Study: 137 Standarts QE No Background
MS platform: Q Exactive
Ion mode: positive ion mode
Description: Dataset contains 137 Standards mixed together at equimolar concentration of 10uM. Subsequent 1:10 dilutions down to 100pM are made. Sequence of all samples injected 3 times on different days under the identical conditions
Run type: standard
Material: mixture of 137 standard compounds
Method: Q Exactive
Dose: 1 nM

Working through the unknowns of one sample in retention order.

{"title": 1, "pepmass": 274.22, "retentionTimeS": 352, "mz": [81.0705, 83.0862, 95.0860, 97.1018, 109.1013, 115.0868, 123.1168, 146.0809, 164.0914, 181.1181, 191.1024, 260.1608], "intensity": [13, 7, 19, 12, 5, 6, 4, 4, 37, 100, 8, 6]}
Low-mass fragments fit 97.1018 C7H13+, 83.0862 C6H11+, 81.0705 C6H9+. Formula: undetermined. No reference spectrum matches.

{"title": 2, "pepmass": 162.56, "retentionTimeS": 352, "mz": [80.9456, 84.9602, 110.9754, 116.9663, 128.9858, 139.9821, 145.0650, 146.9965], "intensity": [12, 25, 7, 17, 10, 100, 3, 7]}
Likely inorganic or metal-containing ion. Confidence 0.80.

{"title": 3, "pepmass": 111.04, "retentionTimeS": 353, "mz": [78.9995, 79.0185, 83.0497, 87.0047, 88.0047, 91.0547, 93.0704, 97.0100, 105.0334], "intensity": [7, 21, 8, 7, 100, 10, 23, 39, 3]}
Formula: undetermined. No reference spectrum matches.

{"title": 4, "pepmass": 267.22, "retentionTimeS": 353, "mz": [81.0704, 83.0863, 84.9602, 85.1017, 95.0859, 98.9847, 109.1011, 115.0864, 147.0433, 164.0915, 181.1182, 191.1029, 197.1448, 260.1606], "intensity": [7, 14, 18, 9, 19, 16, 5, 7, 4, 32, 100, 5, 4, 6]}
Low-mass fragments fit 115.0864 C5H11N2O+. Formula: undetermined. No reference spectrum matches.

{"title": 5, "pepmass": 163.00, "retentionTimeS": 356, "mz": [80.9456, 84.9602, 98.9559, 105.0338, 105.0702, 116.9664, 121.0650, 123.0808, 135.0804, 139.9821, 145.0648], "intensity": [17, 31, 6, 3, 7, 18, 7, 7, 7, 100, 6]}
Likely inorganic or metal-containing ion. Confidence 0.80.

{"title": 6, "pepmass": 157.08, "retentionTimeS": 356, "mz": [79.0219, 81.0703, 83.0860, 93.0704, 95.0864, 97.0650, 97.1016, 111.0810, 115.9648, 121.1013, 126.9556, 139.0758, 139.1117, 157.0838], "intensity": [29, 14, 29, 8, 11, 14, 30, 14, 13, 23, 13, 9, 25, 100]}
Low-mass fragments fit 97.1016 C7H13+, 95.0864 C7H11+, 93.0704 C7H9+, 83.0860 C6H11+, 81.0703 C6H9+. Formula: undetermined. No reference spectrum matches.

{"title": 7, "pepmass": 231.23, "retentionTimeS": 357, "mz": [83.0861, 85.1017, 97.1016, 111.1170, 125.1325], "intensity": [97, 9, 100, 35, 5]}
Low-mass fragments fit 85.1017 C6H13+. Formula: undetermined. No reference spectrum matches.

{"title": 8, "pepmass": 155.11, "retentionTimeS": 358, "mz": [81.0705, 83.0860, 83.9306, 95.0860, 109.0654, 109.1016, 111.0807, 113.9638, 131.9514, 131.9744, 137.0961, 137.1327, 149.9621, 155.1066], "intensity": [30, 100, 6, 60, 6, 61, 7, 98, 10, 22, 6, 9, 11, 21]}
Formula: undetermined. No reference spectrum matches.

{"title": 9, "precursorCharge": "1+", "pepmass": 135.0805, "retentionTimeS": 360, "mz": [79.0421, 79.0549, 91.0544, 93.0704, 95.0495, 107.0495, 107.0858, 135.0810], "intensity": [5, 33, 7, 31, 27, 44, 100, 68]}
Low-mass fragments fit 93.0704 C7H9+, 79.0549 C6H7+. Formula: undetermined. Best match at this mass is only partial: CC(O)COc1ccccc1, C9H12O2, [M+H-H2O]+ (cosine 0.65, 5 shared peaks).

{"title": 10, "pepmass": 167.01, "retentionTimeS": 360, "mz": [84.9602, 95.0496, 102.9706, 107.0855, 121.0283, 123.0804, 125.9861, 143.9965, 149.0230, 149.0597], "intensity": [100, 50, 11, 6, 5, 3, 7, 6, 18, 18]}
Likely inorganic or metal-containing ion. Confidence 0.80.

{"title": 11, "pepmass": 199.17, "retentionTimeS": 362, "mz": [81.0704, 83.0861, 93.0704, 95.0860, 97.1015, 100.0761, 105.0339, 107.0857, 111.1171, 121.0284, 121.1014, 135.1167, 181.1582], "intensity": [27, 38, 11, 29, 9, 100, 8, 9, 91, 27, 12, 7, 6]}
Low-mass fragments fit 111.1171 C8H15+, 97.1015 C7H13+, 83.0861 C6H11+, 81.0704 C6H9+. Formula: undetermined. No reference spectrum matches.

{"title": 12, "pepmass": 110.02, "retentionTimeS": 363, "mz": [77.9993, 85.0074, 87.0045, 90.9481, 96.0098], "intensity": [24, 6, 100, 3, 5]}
Probably not a sample metabolite as such: magnesium adduct ion, MgC2H4N3O+. Confidence 0.92.

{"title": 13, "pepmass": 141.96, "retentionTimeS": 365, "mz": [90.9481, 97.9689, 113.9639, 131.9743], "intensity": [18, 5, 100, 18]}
Likely inorganic or metal-containing ion. Confidence 0.80.

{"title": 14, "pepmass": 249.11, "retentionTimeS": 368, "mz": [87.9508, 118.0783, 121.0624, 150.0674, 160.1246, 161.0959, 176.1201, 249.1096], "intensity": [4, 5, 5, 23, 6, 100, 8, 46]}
Formula: undetermined. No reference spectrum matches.

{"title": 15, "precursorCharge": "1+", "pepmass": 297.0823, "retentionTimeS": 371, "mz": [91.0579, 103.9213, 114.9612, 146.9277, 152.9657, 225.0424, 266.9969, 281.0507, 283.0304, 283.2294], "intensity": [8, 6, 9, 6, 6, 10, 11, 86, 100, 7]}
Probably not a sample metabolite as such: iron adduct ion, FeC10H25O4S+. Confidence 0.68.

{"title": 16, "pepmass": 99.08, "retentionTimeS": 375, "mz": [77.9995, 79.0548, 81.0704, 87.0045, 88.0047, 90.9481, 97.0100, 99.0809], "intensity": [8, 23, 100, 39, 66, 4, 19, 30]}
Low-mass fragments fit 81.0704 C6H9+. Formula: undetermined. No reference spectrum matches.

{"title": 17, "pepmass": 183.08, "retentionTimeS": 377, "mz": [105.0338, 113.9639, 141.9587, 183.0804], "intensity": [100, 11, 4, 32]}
Formula: undetermined. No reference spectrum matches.

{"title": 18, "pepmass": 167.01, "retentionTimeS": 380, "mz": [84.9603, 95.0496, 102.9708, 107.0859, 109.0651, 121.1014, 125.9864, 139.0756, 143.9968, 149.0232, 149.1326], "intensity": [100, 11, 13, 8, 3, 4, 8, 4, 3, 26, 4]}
Likely inorganic or metal-containing ion. Confidence 0.80.

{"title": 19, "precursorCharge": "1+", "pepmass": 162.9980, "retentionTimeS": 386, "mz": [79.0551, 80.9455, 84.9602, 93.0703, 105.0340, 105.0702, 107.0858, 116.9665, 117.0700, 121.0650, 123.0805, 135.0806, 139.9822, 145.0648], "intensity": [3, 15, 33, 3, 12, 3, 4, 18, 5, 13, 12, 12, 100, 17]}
Likely inorganic or metal-containing ion. A better scan would help confirm this. Confidence 0.78.

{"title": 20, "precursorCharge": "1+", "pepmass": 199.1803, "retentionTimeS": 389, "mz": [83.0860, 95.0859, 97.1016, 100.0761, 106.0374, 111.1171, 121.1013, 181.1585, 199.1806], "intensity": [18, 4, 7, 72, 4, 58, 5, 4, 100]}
Low-mass fragments fit 111.1171 C8H15+, 97.1016 C7H13+, 83.0860 C6H11+. Formula: undetermined. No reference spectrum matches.

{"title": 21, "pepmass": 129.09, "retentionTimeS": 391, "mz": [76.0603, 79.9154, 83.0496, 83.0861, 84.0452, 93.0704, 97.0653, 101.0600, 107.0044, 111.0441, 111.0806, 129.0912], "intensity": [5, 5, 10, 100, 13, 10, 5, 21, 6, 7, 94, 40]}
Low-mass fragments fit 84.0452 C4H6NO+, 83.0861 C6H11+. Formula: undetermined. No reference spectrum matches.

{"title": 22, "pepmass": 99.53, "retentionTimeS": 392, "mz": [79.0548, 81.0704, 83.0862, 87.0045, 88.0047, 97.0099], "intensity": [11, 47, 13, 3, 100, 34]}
Formula: undetermined. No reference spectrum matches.

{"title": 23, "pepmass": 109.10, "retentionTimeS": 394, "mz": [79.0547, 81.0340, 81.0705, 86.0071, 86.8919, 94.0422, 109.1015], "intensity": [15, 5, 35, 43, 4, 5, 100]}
Low-mass fragments fit 81.0705 C6H9+, 79.0547 C6H7+. Formula: undetermined. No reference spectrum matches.

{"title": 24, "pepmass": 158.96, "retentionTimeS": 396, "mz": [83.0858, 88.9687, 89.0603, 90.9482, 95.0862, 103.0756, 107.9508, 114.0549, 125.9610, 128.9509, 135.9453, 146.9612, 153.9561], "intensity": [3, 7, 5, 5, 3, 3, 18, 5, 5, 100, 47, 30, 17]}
Likely inorganic or metal-containing ion. Confidence 0.80.

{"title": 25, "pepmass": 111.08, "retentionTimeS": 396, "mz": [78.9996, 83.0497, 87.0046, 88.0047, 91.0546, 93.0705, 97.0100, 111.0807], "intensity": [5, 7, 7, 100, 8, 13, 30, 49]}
Low-mass fragments fit 93.0705 C7H9+. Formula: undetermined. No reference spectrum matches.

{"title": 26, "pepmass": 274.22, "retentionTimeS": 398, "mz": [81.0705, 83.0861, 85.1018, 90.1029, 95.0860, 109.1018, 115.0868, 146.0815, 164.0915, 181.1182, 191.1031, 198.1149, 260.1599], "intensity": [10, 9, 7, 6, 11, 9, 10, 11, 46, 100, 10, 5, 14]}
Low-mass fragments fit 109.1018 C8H13+, 90.1029 C3H12N3+, 85.1018 C6H13+, 83.0861 C6H11+, 81.0705 C6H9+. Formula: undetermined. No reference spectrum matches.

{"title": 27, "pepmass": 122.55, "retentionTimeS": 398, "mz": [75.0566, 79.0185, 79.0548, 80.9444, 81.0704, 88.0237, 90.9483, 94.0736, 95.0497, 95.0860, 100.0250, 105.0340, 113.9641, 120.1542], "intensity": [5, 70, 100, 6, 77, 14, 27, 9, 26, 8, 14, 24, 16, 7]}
Formula: undetermined. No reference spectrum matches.

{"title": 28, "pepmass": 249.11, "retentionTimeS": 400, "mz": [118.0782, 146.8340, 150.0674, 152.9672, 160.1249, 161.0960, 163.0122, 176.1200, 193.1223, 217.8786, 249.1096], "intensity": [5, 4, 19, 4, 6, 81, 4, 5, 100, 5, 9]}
Formula: undetermined. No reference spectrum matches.

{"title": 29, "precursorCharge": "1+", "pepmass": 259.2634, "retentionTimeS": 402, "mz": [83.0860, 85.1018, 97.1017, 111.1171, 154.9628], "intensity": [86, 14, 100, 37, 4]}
Low-mass fragments fit 85.1018 C6H13+. Formula: undetermined. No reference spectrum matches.
